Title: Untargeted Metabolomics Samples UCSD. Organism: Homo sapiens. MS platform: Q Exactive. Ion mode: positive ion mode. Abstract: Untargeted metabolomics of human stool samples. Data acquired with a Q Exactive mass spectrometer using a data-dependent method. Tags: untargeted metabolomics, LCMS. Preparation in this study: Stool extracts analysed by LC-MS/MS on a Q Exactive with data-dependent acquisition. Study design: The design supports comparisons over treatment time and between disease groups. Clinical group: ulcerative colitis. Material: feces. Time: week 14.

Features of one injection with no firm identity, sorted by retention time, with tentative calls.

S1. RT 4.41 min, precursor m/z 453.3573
81.0700: 20 <C6H9+>
95.0855: 20 <C7H11+>
109.1013: 23 <C8H13+>
199.1482: 27 <C15H19+>
307.2419: 70
325.2525: 100
326.2556: 26
343.2630: 43
383.2942: 74 <C26H39O2+>
401.3048: 38 <C26H41O3+>
Call: Ion formula C27H49O5+; adduct and structure open. Likely class: Steroids and steroid derivatives.

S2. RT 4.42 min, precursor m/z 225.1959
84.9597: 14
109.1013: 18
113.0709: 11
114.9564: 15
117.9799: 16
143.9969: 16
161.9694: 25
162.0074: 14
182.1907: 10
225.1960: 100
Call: Best ion formula, uncertain: C13H25N2O+. The call may need more than this one scan.

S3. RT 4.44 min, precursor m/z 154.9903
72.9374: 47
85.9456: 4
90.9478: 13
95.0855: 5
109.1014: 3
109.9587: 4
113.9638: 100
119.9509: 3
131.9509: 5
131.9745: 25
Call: Reads as inorganic or metal-containing ion.

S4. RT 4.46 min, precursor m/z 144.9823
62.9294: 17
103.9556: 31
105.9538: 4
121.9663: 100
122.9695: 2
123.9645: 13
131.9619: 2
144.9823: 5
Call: Reads as inorganic or metal-containing ion.

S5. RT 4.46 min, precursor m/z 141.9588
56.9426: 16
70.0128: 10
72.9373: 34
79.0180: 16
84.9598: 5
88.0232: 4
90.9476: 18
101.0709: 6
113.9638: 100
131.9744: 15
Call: Reads as inorganic or metal-containing ion.

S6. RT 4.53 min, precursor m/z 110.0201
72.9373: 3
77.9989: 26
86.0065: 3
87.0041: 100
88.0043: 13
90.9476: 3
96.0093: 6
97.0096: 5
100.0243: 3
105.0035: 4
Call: Likely magnesium adduct ion: MgC2H4N3O+. A better scan would help confirm this.

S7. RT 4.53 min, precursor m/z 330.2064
71.0858: 14 <C5H11+>
86.0966: 15 <C5H12N+>
95.0856: 21 <C7H11+>
113.0963: 17 <C7H13O+>
121.1015: 16 <C9H13+>
131.0494: 14 <C9H7O+>
149.0599: 17 <C9H9O2+>
277.2164: 24
295.2273: 21
330.2063: 100 <C20H28NO3+ precursor>
Call: Best ion formula, uncertain: C20H28NO3+.

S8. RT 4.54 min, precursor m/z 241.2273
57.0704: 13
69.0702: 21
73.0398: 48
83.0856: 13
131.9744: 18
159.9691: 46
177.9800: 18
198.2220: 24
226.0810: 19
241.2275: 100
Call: Ion formula C14H29N2O+; adduct and structure open. A better scan would help confirm this.

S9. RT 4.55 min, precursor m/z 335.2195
67.0544: 4 <C5H7+>
81.0699: 8 <C6H9+>
85.0649: 4 <C5H9O+>
89.0598: 10
90.9766: 10
91.8901: 5
95.0855: 7 <C7H11+>
151.0966: 11 <C6H15O4+>
243.1124: 7
335.2192: 100 <C18H32NaO4+ precursor>
Call: Best ion formula, uncertain: C18H32NaO4+. A better scan would help confirm this.

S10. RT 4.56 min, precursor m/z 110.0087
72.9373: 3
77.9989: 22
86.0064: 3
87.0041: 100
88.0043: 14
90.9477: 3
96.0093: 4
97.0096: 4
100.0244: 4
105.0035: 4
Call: Likely magnesium adduct ion: MgC3H4NO2+.

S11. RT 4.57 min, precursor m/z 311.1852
57.0703: 14 <C4H9+>
81.0700: 13 <C6H9+>
90.9767: 13
91.8918: 12
95.0856: 12 <C7H11+>
209.1174: 100 <C12H17O3+>
237.1121: 93 <C13H17O4+>
238.1154: 17
248.9000: 40
255.1226: 17 <C13H19O5+>
Call: Ion C17H27O5+, likely [M+H]+ of C17H26O5; structure open.

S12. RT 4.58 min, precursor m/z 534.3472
81.0701: 22 <C6H9+>
131.0859: 17 <C10H11+>
145.1013: 20 <C11H13+>
255.2104: 20 <C19H27+>
365.3206: 21
383.3308: 100
384.3343: 25
401.3414: 83
402.3447: 19
463.2872: 58 <C27H43O4S+>
Call: Ion C27H52NO7S+, likely [M+NH4]+ of C27H48O7S; structure open. Likely class: Steroids and steroid derivatives.
Structure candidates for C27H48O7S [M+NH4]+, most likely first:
CC(CCCC(C)C1CCC2C3C(O)CC4CC(O)CCC4(C)C3CC(O)C12C)COS(=O)(=O)O (in silico) (0.13)
none of these (0.87)

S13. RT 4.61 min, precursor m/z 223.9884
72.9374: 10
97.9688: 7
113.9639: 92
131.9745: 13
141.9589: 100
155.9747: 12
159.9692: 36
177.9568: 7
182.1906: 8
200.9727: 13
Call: Reads as inorganic or metal-containing ion.

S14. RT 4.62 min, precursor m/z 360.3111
84.0808: 61 <C5H10N+>
95.0856: 22 <C7H11+>
97.0647: 11 <C6H9O+>
99.0441: 10 <C5H7O2+>
102.0913: 100 <C5H12NO+>
107.0857: 13 <C8H11+>
109.1014: 12 <C8H13+>
119.0858: 11 <C9H11+>
135.0441: 43
135.1172: 15 <C10H15+>
Call: Best ion formula, uncertain: C20H42NO4+.

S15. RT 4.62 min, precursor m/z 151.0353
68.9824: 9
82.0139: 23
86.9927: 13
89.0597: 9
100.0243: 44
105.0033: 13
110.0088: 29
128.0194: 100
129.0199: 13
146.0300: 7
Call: Likely magnesium adduct ion: MgC5H7N2O2+.
